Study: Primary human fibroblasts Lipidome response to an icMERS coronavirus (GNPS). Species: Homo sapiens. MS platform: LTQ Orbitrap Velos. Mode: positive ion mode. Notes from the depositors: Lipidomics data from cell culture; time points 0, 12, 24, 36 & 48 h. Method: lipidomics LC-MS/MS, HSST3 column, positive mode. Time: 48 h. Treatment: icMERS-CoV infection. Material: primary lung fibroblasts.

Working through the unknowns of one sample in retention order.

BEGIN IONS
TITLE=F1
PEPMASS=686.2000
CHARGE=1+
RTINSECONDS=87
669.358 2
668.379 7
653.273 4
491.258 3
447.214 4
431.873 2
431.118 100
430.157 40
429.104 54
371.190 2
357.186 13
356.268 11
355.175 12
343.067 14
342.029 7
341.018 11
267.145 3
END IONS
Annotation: Likely siloxane background ion. A better scan would help confirm this. Estimated probability 0.93.

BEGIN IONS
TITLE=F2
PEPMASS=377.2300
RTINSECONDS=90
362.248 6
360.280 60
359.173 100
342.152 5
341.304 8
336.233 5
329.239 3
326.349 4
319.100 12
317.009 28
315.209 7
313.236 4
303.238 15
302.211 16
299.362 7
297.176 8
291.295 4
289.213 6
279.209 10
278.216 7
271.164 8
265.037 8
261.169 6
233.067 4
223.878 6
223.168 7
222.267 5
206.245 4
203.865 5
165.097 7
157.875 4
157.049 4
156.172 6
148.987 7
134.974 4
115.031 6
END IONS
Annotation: Tentative composition C20H34NaO5+. A better scan would help confirm this. Some main peaks are unassigned, so the spectrum may be mixed.

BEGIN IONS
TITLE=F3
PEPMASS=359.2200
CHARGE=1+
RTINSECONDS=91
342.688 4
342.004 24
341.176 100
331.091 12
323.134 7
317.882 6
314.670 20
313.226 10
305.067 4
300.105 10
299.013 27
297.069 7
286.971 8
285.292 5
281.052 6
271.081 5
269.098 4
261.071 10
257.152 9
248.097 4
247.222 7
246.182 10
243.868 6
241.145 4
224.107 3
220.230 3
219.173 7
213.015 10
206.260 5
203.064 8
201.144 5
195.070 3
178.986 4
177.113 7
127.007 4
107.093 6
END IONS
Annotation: The ion is C22H31O4+. A better scan would help confirm this. Some main peaks are unassigned, so the spectrum may be mixed.

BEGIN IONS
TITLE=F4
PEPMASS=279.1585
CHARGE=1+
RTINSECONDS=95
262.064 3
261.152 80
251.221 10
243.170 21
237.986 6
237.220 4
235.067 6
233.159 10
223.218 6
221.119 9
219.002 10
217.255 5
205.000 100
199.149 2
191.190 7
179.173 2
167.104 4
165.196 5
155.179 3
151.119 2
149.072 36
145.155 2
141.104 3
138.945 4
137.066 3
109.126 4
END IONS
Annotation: Tentative composition C16H23O4+. Some main peaks are unassigned, so the spectrum may be mixed.

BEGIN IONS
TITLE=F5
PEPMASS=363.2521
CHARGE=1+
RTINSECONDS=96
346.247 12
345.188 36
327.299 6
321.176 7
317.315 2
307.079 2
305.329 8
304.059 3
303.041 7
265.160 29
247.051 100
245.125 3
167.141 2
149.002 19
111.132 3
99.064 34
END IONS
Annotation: The ion is C22H35O4+. A better scan would help confirm this. Some main peaks are unassigned, so the spectrum may be mixed.

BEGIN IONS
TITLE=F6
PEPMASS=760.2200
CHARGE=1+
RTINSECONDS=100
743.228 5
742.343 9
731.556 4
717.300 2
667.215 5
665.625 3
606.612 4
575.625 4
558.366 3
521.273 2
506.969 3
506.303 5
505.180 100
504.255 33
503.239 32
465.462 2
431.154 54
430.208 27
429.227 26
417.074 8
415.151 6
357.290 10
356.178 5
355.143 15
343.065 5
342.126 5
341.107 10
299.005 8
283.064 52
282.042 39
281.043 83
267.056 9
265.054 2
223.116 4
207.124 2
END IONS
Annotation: Likely siloxane background ion. A better scan would help confirm this. Estimated probability 0.93.

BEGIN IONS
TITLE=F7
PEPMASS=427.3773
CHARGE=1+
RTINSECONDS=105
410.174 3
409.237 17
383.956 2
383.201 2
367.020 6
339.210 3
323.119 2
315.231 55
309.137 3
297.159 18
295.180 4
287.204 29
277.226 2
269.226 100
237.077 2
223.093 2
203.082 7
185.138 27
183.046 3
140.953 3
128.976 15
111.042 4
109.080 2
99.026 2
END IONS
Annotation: Tentative composition C26H51O4+. A better scan would help confirm this. Some main peaks are unassigned, so the spectrum may be mixed.

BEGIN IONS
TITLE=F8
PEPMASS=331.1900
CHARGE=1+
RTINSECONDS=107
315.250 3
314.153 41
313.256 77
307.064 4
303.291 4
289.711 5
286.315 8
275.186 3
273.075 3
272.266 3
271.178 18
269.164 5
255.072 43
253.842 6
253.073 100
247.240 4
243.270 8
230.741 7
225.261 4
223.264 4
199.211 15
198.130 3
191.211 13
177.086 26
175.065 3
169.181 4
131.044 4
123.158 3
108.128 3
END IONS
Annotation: Tentative composition C20H27O4+. A better scan would help confirm this. Some main peaks are unassigned, so the spectrum may be mixed.

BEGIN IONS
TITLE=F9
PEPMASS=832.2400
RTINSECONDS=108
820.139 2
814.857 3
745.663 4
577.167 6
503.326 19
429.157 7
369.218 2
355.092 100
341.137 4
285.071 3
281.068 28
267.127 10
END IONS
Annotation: Likely siloxane background ion. A better scan would help confirm this. Estimated probability 0.93.

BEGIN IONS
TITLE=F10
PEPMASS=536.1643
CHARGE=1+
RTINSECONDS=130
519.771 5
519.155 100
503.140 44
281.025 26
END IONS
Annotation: Likely siloxane background ion. A better scan would help confirm this. Estimated probability 0.93.

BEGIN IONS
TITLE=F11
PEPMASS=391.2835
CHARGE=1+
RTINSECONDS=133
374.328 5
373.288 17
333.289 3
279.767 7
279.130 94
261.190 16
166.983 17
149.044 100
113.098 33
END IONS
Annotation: Tentative composition C24H39O4+. A better scan would help confirm this. Some main peaks are unassigned, so the spectrum may be mixed.

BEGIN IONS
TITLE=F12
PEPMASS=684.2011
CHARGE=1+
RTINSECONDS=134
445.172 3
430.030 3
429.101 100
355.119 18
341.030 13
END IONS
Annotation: Likely siloxane background ion. A better scan would help confirm this. Estimated probability 0.93.

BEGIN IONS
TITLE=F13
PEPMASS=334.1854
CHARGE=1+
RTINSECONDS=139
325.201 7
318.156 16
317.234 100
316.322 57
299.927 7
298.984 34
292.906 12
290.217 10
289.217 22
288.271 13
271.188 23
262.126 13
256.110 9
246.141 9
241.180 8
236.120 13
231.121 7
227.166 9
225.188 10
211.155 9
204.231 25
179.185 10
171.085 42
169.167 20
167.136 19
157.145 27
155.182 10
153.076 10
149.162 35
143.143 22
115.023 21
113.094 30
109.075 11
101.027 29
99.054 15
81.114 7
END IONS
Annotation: Low-mass fragments fit 143.143 C9H19O+, 109.075 C6H9N2+.

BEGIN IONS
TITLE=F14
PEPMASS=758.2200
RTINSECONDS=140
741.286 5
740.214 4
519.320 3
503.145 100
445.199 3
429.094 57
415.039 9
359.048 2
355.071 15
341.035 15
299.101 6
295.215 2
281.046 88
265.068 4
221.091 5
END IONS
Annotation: Likely siloxane background ion. A better scan would help confirm this. Estimated probability 0.93.

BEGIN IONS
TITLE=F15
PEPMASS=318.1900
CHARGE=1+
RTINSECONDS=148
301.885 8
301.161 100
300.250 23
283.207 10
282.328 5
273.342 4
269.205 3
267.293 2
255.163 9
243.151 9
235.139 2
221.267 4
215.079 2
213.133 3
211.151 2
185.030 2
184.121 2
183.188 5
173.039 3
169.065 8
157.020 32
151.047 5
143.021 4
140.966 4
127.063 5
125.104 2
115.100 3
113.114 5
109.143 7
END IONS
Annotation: The ion is C15H28NO6+. A better scan would help confirm this.
